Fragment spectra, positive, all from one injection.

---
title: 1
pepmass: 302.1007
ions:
- [107.049, 100, "C7H7O+"]
- [108.051, 10]
- [120.080, 8, "C8H10N+"]
- [121.064, 12, "C8H9O+"]
- [121.087, 11]
- [136.038, 18]
- [138.094, 9]
- [150.088, 7]
- [178.045, 8]
- [180.104, 10]
-> Tentative composition C16H16NO5+. tR 246 s.

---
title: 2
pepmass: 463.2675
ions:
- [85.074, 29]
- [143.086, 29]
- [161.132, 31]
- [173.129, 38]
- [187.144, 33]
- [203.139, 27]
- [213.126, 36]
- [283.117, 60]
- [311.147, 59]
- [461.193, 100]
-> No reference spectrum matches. Formula: undetermined. Fragments with one fitting formula: 161.132 C12H17+. tR 268 s.

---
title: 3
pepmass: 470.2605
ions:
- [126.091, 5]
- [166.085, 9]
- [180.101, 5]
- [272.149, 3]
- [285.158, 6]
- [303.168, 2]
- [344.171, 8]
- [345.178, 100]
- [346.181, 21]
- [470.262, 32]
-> Tentative composition C26H36N3O5+. This scan alone may not settle the call. tR 256 s.

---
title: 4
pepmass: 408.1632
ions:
- [180.102, 11]
- [230.118, 11]
- [271.097, 31, "C17H11N4+"]
- [272.106, 11, "C19H14NO+"]
- [281.077, 23]
- [313.104, 100, "C16H15N3O4+•"]
- [314.109, 28]
- [355.119, 44, "C21H15N4O2+"]
- [356.119, 15]
- [390.178, 11]
-> Tentative composition C21H22N5O4+. tR 254 s.

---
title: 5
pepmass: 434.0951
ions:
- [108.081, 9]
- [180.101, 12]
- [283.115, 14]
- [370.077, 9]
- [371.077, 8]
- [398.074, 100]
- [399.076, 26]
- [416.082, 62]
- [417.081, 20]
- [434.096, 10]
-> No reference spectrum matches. Formula: undetermined. Fragments with one fitting formula: 108.081 C7H10N+. tR 248 s.

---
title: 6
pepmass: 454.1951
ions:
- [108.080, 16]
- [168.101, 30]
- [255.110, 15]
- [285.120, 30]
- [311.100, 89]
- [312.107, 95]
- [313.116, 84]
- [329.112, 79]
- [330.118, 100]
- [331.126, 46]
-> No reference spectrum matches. Formula: undetermined. Fragments with one fitting formula: 108.080 C7H10N+. tR 245 s.

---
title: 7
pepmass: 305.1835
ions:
- [95.085, 9, "C7H11+"]
- [106.063, 10]
- [108.084, 11]
- [120.080, 25, "C8H10N+"]
- [121.090, 15]
- [124.075, 11, "C7H10NO+"]
- [137.044, 10]
- [138.091, 34, "C8H12NO+"]
- [162.090, 9, "C10H12NO+"]
- [180.102, 100, "C10H14NO2+"]
-> Tentative composition C17H25N2O3+. tR 237 s.

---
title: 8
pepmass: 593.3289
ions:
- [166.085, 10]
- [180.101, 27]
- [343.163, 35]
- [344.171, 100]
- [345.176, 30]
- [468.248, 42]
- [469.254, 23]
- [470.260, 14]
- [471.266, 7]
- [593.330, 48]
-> Ion C33H45N4O6+, likely [M+H]+ of C33H44N4O6; structure open. tR 262 s.

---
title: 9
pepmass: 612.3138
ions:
- [148.036, 14]
- [166.049, 100, "C8H8NO3+"]
- [166.086, 6, "C9H12NO2+"]
- [168.069, 6]
- [180.099, 15]
- [210.112, 11, "C11H16NO3+"]
- [304.116, 5]
- [343.161, 6]
- [344.175, 8, "C22H22N3O+"]
- [612.315, 20, "C35H42N5O5+ precursor"]
-> Tentative composition C35H42N5O5+. tR 243 s.

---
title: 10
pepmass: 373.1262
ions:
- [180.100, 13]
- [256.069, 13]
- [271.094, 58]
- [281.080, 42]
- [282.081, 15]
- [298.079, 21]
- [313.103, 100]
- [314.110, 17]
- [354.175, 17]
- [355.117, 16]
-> Tentative composition C20H21O7+. Another ion of the same compound would help confirm this. Much of the strong signal is not assigned to this ion. tR 253 s.

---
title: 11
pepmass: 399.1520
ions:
- [265.056, 5]
- [279.041, 5]
- [319.142, 6, "C20H19N2O2+"]
- [335.140, 7]
- [337.154, 9, "C20H21N2O3+"]
- [363.133, 100, "C21H19N2O4+"]
- [364.132, 29]
- [365.140, 6]
- [381.143, 82, "C21H21N2O5+"]
- [382.146, 16]
-> Ion C21H23N2O6+, likely [M+H]+ of C21H22N2O6; structure open. tR 258 s.

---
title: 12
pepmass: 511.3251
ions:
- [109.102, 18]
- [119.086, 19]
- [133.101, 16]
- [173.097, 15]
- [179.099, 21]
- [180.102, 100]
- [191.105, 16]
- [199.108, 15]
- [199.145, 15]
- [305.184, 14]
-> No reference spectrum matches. Formula: undetermined. Fragments with one fitting formula: 133.101 C10H13+. tR 260 s.

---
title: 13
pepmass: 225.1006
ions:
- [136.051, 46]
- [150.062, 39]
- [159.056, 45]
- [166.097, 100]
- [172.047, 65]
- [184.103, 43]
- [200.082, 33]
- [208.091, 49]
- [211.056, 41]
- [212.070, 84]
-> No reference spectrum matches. Formula: undetermined. tR 252 s.

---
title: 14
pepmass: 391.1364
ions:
- [239.066, 13]
- [253.086, 18]
- [271.095, 98, "C16H15O4+"]
- [272.099, 19]
- [281.077, 53]
- [282.081, 18]
- [298.086, 17]
- [313.105, 100, "C18H17O5+"]
- [314.109, 27]
- [355.118, 18, "C20H19O6+"]
-> Ion C20H23O8+, likely [M+H]+ of C20H22O8; structure open. This scan alone may not settle the call. tR 254 s.

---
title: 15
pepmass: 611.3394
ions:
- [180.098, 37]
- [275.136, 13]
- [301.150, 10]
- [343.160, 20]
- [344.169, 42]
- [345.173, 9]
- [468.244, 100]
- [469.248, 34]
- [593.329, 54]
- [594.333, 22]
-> Ion C33H47N4O7+, likely [M+H]+ of C33H46N4O7; structure open. tR 256 s.

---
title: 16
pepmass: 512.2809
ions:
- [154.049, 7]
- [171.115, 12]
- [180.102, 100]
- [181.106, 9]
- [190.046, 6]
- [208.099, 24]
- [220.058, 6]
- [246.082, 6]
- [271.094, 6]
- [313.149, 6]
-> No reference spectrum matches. Formula: undetermined. Fragments with one fitting formula: 154.049 C7H8NO3+. tR 246 s.

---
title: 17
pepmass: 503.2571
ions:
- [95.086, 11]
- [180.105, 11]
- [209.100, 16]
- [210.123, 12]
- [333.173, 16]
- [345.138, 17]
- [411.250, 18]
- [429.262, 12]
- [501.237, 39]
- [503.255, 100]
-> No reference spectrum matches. Formula: undetermined. Fragments with one fitting formula: 95.086 C7H11+. tR 263 s.

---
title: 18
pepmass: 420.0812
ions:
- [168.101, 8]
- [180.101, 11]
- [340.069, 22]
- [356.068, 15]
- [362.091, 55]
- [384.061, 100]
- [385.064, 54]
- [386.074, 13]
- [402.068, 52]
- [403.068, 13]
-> Tentative composition C21H14N3O7+. This scan alone may not settle the call. tR 240 s.

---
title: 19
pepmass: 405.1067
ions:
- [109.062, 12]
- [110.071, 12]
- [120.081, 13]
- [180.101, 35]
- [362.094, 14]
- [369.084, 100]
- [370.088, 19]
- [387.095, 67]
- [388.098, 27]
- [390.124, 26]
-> Tentative composition C22H17N2O6+. This scan alone may not settle the call. tR 234 s.

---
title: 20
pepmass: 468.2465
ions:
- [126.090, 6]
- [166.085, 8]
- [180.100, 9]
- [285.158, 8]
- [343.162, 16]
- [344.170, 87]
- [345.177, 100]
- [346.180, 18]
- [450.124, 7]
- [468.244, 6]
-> Ion formula C26H34N3O5+; adduct and structure open. Possibly formed in the source. Much of the strong signal is not assigned to this ion. tR 252 s.

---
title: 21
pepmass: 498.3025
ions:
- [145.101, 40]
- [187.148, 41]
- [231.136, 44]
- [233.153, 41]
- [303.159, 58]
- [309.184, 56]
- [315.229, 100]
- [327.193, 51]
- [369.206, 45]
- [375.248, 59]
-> Ion formula C26H44NO8+; adduct and structure open. This scan alone may not settle the call. tR 265 s.

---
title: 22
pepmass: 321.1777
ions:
- [108.081, 84, "C7H10N+"]
- [126.092, 21]
- [134.062, 20]
- [136.074, 77]
- [137.080, 11, "C5H13O4+"]
- [148.075, 29, "C9H10NO+"]
- [150.090, 100, "C9H12NO+"]
- [168.102, 25, "C9H14NO2+"]
- [178.085, 20, "C10H12NO2+"]
- [180.101, 18, "C10H14NO2+"]
-> Ion C17H25N2O4+, likely [M+H]+ of C17H24N2O4; structure open. This scan alone may not settle the call. tR 254 s.

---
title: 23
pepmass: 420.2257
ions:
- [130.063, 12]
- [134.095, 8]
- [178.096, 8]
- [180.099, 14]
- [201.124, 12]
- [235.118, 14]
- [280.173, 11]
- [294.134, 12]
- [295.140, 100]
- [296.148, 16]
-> Tentative composition C25H30N3O3+. This scan alone may not settle the call. Much of the strong signal is not assigned to this ion. tR 267 s.

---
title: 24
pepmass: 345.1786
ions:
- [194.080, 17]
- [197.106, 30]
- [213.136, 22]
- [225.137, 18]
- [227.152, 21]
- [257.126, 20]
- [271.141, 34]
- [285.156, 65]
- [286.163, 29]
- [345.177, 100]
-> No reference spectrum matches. Formula: undetermined. tR 240 s.

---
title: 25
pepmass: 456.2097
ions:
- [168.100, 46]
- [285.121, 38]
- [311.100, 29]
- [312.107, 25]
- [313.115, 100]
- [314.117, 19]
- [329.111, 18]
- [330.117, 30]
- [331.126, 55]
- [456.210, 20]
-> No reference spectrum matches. Formula: undetermined. tR 248 s.

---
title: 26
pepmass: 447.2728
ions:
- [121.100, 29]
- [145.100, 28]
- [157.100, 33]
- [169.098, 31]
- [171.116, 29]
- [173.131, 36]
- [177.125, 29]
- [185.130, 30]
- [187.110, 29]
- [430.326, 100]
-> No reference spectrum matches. Formula: undetermined. Fragments with one fitting formula: 173.131 C13H17+, 171.116 C13H15+, 145.100 C11H13+. tR 263 s.

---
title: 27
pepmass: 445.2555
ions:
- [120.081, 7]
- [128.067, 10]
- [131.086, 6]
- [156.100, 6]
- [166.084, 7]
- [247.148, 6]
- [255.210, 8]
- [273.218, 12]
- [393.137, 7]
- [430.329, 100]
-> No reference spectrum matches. Formula: undetermined. Fragments with one fitting formula: 131.086 C10H11+, 120.081 C8H10N+. tR 269 s.

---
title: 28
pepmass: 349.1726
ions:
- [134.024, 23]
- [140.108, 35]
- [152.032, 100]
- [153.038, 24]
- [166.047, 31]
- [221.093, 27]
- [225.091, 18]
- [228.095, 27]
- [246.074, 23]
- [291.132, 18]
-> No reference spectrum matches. Formula: undetermined. tR 247 s.

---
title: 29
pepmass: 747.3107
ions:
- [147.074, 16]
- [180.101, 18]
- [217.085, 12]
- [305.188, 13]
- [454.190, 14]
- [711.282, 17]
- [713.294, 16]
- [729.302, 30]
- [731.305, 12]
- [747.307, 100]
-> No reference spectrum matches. Formula: undetermined. Neutral losses: H2O to 729.302. tR 243 s.

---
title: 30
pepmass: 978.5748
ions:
- [375.250, 12]
- [427.244, 5]
- [445.256, 14, "C26H37O6+"]
- [463.264, 6]
- [481.276, 100, "C36H35N+•"]
- [482.281, 26]
- [483.285, 7]
- [498.302, 18]
- [499.307, 5]
- [503.257, 14, "C35H35O3+"]
-> Tentative composition C52H84NO16+. Another ion of the same compound would help confirm this. tR 266 s.

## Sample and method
Listed for the study as a whole: Homo sapiens, Bacteria
Acquired on: Orbitrap Fusion
Preparation in this study: Fecal samples; TMT MS3 quantitative proteomics on Orbitrap Fusion; metabolomics by LC-MS/MS on Bruker Maxis qTOF.
Dataset: UC Severity Multiomics MSV000082094
